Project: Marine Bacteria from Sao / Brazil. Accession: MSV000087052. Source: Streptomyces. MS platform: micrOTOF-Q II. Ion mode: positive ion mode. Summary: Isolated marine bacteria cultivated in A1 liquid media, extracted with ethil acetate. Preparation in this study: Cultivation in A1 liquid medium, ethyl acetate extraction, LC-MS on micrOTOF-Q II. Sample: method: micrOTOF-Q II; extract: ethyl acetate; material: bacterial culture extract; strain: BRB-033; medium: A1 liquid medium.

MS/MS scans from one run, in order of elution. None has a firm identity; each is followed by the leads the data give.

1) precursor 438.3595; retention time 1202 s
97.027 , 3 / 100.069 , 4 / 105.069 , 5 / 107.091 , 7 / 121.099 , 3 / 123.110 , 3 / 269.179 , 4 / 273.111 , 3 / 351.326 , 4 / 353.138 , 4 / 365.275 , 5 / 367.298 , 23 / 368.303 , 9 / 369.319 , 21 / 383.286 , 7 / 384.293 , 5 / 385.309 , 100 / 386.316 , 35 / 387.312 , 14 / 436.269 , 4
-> Best ion formula, uncertain: C26H48NO4+. Likely class: Steroids and steroid derivatives. Estimated probability 0.87.
Peaks: 105.069 = C8H9+; 367.298 = C26H39O+ (H9NO3 lost); 385.309 = C26H41O2+ (2 H2O + NH3 lost)

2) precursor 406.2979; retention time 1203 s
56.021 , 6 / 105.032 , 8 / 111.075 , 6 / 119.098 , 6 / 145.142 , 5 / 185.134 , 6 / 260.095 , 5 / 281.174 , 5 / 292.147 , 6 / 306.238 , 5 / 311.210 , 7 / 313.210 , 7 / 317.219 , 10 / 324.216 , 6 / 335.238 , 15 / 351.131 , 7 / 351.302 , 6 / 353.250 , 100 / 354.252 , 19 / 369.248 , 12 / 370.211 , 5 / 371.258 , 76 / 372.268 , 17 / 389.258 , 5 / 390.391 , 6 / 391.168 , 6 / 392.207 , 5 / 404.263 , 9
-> C24H40NO4+; most likely C24H36O4 as [M+NH4]+. No structure assigned.

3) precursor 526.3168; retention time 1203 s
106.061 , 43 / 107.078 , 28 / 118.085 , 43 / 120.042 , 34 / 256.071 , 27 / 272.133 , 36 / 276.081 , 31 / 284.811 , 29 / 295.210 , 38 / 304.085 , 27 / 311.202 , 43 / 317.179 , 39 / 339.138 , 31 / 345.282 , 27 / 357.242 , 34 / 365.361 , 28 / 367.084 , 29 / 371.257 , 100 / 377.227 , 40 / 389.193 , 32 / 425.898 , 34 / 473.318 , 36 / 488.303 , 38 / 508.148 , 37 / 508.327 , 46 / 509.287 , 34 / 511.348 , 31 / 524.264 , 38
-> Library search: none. No confident formula. Mass differences fit NH3 to 509.287. Small ions: 118.085 C5H12NO2+.

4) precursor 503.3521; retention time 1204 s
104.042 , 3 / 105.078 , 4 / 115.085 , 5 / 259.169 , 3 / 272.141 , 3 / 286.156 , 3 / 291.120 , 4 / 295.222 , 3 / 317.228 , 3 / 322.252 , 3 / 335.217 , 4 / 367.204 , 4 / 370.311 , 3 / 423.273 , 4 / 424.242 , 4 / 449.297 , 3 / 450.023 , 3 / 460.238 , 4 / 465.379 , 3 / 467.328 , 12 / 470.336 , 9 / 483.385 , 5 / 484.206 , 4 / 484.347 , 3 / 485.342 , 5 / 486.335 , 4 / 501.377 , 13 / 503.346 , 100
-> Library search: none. No confident formula. Mass differences fit 2 H2O to 467.328. Small ions: 115.085 C5H11N2O+.

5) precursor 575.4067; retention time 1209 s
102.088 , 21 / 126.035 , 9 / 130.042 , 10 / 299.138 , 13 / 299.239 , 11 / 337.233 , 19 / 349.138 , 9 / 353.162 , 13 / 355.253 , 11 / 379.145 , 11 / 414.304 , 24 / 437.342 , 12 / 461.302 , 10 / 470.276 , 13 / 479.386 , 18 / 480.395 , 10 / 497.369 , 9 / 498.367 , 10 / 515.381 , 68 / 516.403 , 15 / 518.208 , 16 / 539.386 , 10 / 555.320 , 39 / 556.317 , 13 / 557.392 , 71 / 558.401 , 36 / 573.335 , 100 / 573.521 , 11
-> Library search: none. No confident formula. Mass differences fit H2O to 557.392, C2H4O2 to 515.381.

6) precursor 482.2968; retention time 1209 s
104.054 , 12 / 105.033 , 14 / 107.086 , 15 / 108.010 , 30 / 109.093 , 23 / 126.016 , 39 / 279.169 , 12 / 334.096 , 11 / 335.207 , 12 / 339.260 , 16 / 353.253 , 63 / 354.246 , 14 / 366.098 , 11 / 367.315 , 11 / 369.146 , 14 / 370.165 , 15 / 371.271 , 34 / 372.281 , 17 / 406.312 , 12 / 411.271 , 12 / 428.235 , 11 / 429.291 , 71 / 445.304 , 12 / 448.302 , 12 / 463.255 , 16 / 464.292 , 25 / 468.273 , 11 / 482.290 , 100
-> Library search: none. No confident formula. Mass differences fit H2S to 448.302, C5H7NO3 to 353.253. Small ions: 107.086 C8H11+.

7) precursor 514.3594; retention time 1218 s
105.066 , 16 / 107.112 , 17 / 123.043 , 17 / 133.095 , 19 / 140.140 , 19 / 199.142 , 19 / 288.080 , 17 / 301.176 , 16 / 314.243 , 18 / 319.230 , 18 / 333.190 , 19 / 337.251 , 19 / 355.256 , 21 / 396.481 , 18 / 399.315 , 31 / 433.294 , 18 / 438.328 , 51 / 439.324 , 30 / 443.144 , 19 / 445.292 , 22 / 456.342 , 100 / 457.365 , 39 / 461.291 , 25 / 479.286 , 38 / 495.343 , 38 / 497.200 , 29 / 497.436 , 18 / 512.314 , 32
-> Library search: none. No confident formula. Mass differences fit C2H5NO2 to 439.324. Small ions: 133.095 C5H13N2O2+.

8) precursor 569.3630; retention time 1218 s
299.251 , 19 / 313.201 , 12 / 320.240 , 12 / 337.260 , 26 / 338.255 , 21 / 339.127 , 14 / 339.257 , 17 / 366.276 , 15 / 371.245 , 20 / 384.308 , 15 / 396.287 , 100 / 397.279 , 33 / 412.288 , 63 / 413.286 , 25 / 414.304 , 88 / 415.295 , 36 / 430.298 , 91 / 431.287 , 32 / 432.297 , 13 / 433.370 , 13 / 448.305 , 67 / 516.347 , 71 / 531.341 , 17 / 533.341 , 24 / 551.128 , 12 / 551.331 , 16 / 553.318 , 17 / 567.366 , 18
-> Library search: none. No confident formula. Mass differences fit 2 H2O to 533.341, C8H13NO5 to 366.276.
